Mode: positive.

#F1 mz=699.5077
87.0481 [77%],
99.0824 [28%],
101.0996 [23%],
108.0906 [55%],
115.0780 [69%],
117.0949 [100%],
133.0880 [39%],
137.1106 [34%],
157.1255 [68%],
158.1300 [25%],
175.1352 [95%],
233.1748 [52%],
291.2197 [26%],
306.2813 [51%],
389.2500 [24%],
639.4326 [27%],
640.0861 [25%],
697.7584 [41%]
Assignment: Small ions: 99.0824 C6H11O+. Retention time: 8.6 min.

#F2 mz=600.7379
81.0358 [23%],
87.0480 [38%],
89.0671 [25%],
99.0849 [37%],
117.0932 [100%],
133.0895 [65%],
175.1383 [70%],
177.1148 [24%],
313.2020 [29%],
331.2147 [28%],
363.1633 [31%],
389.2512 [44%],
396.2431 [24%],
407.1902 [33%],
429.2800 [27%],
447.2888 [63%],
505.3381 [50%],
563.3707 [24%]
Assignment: Small ions: 117.0932 C6H13O2+. Retention time: 8.8 min.

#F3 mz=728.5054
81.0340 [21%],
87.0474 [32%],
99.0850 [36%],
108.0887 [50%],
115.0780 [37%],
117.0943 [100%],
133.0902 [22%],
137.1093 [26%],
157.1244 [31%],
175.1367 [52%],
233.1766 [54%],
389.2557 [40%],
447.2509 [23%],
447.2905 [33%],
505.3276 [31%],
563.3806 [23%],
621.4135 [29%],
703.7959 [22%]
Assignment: Small ions: 157.1244 C9H17O2+, 137.1093 C8H13N2+. Retention time: 8.8 min.

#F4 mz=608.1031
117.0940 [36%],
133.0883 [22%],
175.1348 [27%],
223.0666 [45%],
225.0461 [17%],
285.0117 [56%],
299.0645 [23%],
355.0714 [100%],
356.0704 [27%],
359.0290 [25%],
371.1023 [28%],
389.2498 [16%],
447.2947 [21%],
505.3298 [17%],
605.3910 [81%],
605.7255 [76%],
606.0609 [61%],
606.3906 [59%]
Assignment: Not annotated. Retention time: 9.1 min.

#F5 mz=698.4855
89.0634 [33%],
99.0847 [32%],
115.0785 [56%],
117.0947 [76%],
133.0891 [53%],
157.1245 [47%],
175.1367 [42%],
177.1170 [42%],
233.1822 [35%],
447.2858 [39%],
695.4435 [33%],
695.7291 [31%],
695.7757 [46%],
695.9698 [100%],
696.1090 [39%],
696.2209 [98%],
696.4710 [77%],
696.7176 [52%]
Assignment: Small ions: 157.1245 C9H17O2+. Retention time: 9.3 min.

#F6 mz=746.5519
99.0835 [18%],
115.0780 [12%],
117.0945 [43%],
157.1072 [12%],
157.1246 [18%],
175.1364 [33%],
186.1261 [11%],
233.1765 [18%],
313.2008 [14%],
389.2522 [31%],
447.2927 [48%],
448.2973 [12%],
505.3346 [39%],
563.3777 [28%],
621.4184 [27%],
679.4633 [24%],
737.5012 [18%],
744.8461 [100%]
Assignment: Small ions: 157.1246 C9H17O2+. Retention time: 9.4 min.

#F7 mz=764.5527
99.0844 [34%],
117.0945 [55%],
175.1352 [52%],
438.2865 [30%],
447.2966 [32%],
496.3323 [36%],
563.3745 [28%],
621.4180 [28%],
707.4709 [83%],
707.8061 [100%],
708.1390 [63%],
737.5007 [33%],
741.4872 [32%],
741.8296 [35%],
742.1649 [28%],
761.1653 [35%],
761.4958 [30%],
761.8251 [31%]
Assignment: No confident match or formula. Retention time: 9.8 min.

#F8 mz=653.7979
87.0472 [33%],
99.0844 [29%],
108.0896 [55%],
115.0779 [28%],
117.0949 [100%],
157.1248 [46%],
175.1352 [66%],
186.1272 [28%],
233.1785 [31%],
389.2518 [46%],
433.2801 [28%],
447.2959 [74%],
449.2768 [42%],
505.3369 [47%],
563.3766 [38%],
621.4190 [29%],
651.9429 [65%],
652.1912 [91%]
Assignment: Small ions: 157.1248 C9H17O2+. Retention time: 10.1 min.

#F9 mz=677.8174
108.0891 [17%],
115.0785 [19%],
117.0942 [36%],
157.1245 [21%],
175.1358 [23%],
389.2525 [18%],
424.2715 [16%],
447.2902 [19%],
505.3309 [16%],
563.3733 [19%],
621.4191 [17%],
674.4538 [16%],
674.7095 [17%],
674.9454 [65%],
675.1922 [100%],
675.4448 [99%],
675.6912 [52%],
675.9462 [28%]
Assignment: Small ions: 157.1245 C9H17O2+. Retention time: 10.5 min.

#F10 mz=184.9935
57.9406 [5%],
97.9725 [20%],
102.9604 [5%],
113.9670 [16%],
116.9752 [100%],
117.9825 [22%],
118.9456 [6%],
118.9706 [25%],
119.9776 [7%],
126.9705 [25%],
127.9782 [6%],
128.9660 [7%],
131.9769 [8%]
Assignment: Likely inorganic or metal-containing ion. Estimated probability 0.80. Retention time: 12.4 min.

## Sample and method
Species: Mus musculus
Mass spectrometer: impact
This injection: method: LC-MS C18 positive ESI, maXis Impact; material: feces; latitude and longitude as deposited: 32.84 N, 117.26 W; treatment: uninfected control; health: healthy; extract: 50% methanol; infection phase: post; time: day 3 post-infection
